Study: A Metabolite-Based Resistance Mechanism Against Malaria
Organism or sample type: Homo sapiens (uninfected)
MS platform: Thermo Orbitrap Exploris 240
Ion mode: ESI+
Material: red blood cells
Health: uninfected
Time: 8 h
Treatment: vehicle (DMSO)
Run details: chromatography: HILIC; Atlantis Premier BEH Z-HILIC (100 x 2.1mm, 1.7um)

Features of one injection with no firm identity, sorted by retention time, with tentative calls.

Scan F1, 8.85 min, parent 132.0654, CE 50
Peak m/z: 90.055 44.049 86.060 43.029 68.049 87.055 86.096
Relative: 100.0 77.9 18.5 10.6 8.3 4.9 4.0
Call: [M+H]+ of C5H9NO3; best candidate, uncertain: N-acetylalanine, CC(=O)NC(C)C(=O)O. The spectrum may be mixed.
Chance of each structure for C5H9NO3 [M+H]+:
  N-acetylalanine, CC(=O)NC(C)C(=O)O 0.69
  other 0.31
Fragment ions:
  44.049 = C2H6N+ loss of C3H4O3
  68.049 = C4H6N+ loss of CH2O2 + H2O
  86.060 = C4H8NO+ loss of CH2O2
  90.055 = C3H8NO2+ loss of C2H2O

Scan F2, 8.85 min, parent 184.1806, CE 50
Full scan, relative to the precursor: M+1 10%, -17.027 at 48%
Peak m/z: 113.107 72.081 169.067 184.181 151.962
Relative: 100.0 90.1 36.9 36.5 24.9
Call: Ion C10H22N3+, likely [M+H]+ of C10H21N3; structure open.
Fragment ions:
  72.081 = C4H10N+
  113.107 = C6H13N2+ loss of C4H9N
  184.181 = precursor

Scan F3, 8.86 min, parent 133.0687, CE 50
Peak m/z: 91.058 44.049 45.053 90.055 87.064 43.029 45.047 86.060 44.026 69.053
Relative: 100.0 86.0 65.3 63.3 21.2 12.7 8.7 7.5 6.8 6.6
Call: The ion is C5H10NO3+. What was isolated is the M+1 isotope of that ion. The spectrum may be mixed.

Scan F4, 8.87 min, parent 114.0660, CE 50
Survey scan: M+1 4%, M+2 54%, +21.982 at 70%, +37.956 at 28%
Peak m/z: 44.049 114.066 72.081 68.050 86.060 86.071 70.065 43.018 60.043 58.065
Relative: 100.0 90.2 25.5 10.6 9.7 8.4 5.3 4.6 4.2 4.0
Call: Likely Creatinine, CN1CC(=O)NC1=N (C4H7N3O, [M+H]+).
Chance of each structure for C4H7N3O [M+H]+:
  Creatinine, CN1CC(=O)NC1=N 0.87
  other 0.13
Fragment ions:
  43.018 = C2H3O+ loss of C2H5N3
  44.049 = C2H6N+ loss of C2H2N2O
  58.065 = C3H8N+ loss of CN2O
  86.071 = C3H8N3+ loss of CO
  114.066 = precursor

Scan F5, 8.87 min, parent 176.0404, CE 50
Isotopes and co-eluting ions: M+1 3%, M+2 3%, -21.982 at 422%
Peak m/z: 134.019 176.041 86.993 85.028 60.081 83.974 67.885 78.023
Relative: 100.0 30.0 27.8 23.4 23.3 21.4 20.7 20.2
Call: Formula: undetermined. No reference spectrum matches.

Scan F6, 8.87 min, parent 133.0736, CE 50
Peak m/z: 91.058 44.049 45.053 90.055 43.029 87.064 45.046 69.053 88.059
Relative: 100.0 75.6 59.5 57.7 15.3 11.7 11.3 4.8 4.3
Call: Low-mass fragments fit 90.055 C3H8NO2+, 44.049 C2H6N+. Formula: undetermined. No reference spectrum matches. The spectrum may be mixed.

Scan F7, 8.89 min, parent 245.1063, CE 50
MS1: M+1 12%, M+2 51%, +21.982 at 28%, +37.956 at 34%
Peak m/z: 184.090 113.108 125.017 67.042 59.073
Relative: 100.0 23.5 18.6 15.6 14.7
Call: The ion is C9H17N4O2S+. A better scan would help confirm this.
Fragment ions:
  113.108 = C6H13N2+
  125.017 = C5H5N2S+
  184.090 = C8H14N3S+ loss of CH3NO2

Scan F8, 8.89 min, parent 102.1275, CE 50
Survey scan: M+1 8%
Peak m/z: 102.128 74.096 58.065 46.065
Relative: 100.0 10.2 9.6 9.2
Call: Likely Triethylamine, CCN(CC)CC (C6H15N, [M+H]+). Class: Organonitrogen compounds.
Chance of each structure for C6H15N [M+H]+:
  Triethylamine, CCN(CC)CC 0.71
  other 0.29
Fragment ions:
  46.065 = C2H8N+ loss of C4H8
  58.065 = C3H8N+ loss of C3H8
  74.096 = C4H12N+ loss of C2H4
  102.128 = precursor

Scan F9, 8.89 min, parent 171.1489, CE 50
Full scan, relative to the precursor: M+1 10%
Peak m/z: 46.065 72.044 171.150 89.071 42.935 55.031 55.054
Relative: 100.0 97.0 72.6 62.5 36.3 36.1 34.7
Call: Likely 3-Cyclohexyl-1,1-dimethylurea, CN(C)C(=O)NC1CCCCC1 (C9H18N2O, [M+H]+).
Chance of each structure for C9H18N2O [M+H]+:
  3-Cyclohexyl-1,1-dimethylurea, CN(C)C(=O)NC1CCCCC1 0.89
  other 0.11
Fragment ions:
  46.065 = C2H8N+
  55.054 = C4H7+
  72.044 = C3H6NO+ loss of C6H13N
  89.071 = C3H9N2O+ loss of C6H10
  171.150 = precursor

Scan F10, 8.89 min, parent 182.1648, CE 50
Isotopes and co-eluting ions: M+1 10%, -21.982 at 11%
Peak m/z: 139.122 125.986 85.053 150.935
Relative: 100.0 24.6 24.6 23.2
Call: Ion C10H20N3+, likely [M+H]+ of C10H19N3; structure open.
Fragment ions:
  139.122 = C8H15N2+ loss of C2H5N

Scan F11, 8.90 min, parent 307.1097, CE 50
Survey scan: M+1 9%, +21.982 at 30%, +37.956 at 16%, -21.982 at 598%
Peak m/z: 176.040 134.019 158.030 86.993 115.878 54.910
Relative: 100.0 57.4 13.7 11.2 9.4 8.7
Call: Formula: undetermined. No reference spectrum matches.

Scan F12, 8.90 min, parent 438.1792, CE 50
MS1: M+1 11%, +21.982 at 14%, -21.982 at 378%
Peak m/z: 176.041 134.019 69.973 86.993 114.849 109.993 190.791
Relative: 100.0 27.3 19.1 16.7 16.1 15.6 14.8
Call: Formula: undetermined. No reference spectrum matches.

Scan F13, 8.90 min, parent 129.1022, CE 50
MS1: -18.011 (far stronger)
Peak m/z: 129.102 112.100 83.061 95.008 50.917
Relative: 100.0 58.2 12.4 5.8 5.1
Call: Ion C6H13N2O+, likely [M+H]+ of C6H12N2O; structure open.
Chance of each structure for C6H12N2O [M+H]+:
  N-(3,4,5,6-tetrahydro-2H-azepin-7-yl)hydroxylamine, ONC1=NCCCCC1 0.37
  other 0.63
Fragment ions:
  83.061 = C4H7N2+ loss of C2H6O
  129.102 = precursor

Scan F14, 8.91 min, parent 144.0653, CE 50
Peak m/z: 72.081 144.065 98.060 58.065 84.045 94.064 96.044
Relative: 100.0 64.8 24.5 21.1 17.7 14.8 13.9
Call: Low-mass fragments fit 98.060 C5H8NO+, 96.044 C5H6NO+, 84.045 C4H6NO+, 72.081 C4H10N+, 58.065 C3H8N+. Formula: undetermined. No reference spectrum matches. The spectrum may be mixed.

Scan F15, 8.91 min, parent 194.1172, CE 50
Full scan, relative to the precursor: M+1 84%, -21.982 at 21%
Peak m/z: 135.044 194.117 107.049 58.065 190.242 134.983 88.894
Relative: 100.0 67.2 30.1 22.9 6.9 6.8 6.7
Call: Mass differences fit C3H9N to 135.044. Low-mass fragments fit 107.049 C7H7O+, 58.065 C3H8N+. Formula: undetermined. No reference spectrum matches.

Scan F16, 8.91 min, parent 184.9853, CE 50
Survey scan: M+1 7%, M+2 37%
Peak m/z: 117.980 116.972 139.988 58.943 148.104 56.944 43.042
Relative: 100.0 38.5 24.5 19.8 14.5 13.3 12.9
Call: Likely inorganic or metal-containing ion.

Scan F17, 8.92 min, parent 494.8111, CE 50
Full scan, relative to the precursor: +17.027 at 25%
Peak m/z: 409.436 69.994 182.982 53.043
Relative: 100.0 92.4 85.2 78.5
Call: Likely inorganic or metal-containing ion. A better scan would help confirm this.

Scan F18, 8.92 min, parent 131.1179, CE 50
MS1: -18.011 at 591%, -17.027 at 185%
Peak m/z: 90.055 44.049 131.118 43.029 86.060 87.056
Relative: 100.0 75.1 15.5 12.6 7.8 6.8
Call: The ion is C6H15N2O+.

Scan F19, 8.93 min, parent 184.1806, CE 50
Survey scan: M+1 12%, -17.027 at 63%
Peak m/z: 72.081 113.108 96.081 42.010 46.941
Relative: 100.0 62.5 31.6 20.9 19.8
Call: Ion C10H22N3+, likely [M+H]+ of C10H21N3; structure open.
Chance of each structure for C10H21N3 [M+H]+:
  N'-(3,4,5,6-tetrahydro-2H-azepin-7-yl)butane-1,4-diamine, NCCCCNC1=NCCCCC1 0.15
  N-(2-piperazin-2-ylethyl)butan-2-imine, CCC(C)=NCCC1CNCCN1 0.03
  other 0.82
Fragment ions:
  72.081 = C4H10N+
  96.081 = C6H10N+ loss of C4H12N2
  113.108 = C6H13N2+ loss of C4H9N

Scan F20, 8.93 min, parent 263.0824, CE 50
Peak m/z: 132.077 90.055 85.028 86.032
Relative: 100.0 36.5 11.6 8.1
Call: The ion is C8H20KN2O3S+. This ion alone may not settle the call. The spectrum may be mixed.

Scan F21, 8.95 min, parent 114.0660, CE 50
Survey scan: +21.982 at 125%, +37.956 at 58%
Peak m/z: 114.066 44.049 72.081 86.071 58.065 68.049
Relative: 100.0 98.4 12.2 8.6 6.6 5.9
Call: Likely Creatinine, CN1CC(=O)NC1=N (C4H7N3O, [M+H]+).
Chance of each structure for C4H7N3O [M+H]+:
  Creatinine, CN1CC(=O)NC1=N 0.87
  other 0.13
Fragment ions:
  44.049 = C2H6N+ loss of C2H2N2O
  58.065 = C3H8N+ loss of CN2O
  86.071 = C3H8N3+ loss of CO
  114.066 = precursor

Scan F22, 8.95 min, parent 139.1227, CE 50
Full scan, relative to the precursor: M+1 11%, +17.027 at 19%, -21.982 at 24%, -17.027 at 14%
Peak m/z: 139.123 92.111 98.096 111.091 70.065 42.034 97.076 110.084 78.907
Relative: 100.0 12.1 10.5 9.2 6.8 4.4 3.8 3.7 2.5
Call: The ion is C8H15N2+.
Fragment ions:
  42.034 = C2H4N+ loss of C6H11N
  70.065 = C4H8N+ loss of C4H7N
  97.076 = C5H9N2+ loss of C3H6
  98.096 = C6H12N+ loss of C2H3N
  111.091 = C6H11N2+ loss of C2H4
  139.123 = precursor

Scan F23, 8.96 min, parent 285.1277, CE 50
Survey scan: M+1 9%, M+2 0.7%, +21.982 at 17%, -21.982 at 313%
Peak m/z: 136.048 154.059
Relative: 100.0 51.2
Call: [2M+Na]+ of C4H9N3O2; best candidate, uncertain: Creatine, CN(CC(=O)O)C(=N)N. This ion alone may not settle the call.
Fragment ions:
  136.048 = C4H7N3NaO+
  154.059 = C4H9N3NaO2+

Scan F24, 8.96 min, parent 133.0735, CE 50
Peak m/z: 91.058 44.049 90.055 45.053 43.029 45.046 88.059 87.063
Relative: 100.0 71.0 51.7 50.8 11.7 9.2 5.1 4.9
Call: Low-mass fragments fit 90.055 C3H8NO2+, 44.049 C2H6N+. Formula: undetermined. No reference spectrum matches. The spectrum may be mixed.

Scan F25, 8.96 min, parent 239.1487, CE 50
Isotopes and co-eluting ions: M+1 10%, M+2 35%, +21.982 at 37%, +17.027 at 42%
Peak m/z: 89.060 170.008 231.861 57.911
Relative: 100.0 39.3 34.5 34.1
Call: The ion is C10H23O6+. Some main peaks are unassigned, so the spectrum may be mixed.

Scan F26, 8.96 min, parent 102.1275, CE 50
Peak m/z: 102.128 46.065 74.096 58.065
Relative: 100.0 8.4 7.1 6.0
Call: Likely Triethylamine, CCN(CC)CC (C6H15N, [M+H]+).
Chance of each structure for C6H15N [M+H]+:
  Triethylamine, CCN(CC)CC 0.71
  other 0.29
Fragment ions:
  46.065 = C2H8N+ loss of C4H8
  58.065 = C3H8N+ loss of C3H8
  74.096 = C4H12N+ loss of C2H4
  102.128 = precursor

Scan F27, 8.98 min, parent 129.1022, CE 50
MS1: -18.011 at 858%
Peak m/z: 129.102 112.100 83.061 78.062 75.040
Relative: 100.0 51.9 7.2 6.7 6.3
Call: Best ion formula, uncertain: C6H13N2O+.
Chance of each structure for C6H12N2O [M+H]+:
  N-(3,4,5,6-tetrahydro-2H-azepin-7-yl)hydroxylamine, ONC1=NCCCCC1 0.30
  other 0.70
Fragment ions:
  83.061 = C4H7N2+ loss of C2H6O
  129.102 = precursor

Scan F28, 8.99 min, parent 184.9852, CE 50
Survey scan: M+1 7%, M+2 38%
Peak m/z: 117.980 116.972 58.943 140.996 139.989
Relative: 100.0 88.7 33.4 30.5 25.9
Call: Likely inorganic or metal-containing ion.

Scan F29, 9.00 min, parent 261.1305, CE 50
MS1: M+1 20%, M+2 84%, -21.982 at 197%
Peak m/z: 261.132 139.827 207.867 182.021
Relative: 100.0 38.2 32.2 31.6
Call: The ion is C10H22NaO6+. This ion alone may not settle the call. Some main peaks are unassigned, so the spectrum may be mixed.

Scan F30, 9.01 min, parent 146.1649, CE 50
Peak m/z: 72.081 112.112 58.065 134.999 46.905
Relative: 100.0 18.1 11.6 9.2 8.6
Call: [M+H]+ of C7H19N3; probably spermidine, NCCCCNCCCN or a near isomer. The spectrum may be mixed.
Chance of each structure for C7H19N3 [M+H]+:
  spermidine, NCCCCNCCCN 0.48
  other 0.52
Fragment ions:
  58.065 = C3H8N+ loss of C4H12N2
  72.081 = C4H10N+ loss of C3H10N2

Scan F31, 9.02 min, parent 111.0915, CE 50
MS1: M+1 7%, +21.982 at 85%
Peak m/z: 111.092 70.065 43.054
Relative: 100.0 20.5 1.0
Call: The ion is C6H11N2+. A better scan would help confirm this.
Fragment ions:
  43.054 = C3H7+ loss of C3H4N2
  70.065 = C4H8N+ loss of C2H3N
  111.092 = precursor

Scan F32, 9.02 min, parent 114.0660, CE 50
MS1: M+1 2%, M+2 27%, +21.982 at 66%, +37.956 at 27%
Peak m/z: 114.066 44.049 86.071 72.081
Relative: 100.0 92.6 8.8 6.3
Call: Likely Creatinine, CN1CC(=O)NC1=N (C4H7N3O, [M+H]+). Class: Carboxylic acids and derivatives.
Chance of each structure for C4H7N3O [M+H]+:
  Creatinine, CN1CC(=O)NC1=N 0.87
  other 0.13
Fragment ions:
  44.049 = C2H6N+ loss of C2H2N2O
  86.071 = C3H8N3+ loss of CO
  114.066 = precursor

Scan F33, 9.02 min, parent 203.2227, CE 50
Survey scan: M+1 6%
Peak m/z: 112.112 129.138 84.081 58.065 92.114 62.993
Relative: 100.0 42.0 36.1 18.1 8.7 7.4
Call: Best structure, with high confidence: Spermine, NCCCNCCCCNCCCN (C10H26N4, [M+H]+). Some main peaks are unassigned, so the spectrum may be mixed.

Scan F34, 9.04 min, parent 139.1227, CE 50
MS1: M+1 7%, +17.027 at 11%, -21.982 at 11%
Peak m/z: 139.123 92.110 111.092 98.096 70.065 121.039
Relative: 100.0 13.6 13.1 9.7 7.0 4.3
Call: The ion is C8H15N2+.
Fragment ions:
  70.065 = C4H8N+ loss of C4H7N
  98.096 = C6H12N+ loss of C2H3N
  111.092 = C6H11N2+ loss of C2H4
  139.123 = precursor
